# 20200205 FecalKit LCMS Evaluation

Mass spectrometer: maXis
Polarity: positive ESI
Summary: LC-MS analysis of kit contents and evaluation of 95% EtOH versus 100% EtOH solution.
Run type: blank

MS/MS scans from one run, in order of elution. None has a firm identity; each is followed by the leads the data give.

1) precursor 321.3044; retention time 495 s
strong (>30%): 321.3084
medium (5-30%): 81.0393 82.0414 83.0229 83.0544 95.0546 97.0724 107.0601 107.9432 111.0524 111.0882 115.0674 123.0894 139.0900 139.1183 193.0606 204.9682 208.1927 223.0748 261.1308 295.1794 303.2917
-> Precursor loses H2O to 303.2917. Formula: undetermined. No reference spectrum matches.

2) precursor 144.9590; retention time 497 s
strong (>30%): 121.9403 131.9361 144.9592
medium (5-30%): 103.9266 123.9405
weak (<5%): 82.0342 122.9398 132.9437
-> Reads as inorganic or metal-containing ion.

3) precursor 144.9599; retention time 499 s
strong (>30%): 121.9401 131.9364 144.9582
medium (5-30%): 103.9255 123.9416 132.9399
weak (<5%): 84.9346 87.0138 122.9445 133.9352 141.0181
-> Reads as inorganic or metal-containing ion.

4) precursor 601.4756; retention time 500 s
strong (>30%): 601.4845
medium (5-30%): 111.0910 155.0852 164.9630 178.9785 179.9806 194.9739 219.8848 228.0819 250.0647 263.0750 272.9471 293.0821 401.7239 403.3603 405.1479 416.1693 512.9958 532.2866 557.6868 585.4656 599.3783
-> Formula: undetermined. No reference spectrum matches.

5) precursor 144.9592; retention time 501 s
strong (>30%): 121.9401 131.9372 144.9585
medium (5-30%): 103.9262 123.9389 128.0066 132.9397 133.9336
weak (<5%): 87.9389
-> Reads as inorganic or metal-containing ion.

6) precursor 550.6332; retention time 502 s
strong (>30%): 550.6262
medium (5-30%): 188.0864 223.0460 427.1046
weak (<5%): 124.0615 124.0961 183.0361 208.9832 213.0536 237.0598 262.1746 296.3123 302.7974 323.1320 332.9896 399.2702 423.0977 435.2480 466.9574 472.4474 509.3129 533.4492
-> Best ion formula, uncertain: C38H80N+. This scan alone may not settle the call.

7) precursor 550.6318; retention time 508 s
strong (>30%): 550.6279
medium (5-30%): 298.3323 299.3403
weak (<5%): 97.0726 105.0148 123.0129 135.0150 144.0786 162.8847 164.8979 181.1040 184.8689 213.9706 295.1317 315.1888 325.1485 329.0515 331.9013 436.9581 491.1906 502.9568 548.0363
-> Best ion formula, uncertain: C38H80N+. This scan alone may not settle the call.

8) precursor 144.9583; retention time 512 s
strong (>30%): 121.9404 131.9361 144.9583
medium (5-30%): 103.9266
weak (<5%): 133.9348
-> Reads as inorganic or metal-containing ion.

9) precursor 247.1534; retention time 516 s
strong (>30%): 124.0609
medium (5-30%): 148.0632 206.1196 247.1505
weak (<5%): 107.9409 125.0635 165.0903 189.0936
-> Formula: undetermined. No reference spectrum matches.

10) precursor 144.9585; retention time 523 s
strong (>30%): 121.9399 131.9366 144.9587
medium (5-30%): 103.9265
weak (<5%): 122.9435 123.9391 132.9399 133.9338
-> Reads as inorganic or metal-containing ion.

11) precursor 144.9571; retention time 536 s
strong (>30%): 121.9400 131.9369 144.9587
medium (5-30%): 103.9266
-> Reads as inorganic or metal-containing ion.

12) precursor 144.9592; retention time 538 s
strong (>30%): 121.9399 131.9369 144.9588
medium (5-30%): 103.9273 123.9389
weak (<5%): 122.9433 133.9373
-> Reads as inorganic or metal-containing ion.

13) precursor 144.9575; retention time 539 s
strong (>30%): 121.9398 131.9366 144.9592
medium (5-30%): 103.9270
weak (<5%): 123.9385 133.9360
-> Reads as inorganic or metal-containing ion.

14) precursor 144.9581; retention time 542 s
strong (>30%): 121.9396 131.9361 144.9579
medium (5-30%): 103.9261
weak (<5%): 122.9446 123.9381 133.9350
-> Reads as inorganic or metal-containing ion.

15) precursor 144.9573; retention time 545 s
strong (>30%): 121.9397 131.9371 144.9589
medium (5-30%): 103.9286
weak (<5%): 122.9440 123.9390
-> Reads as inorganic or metal-containing ion.
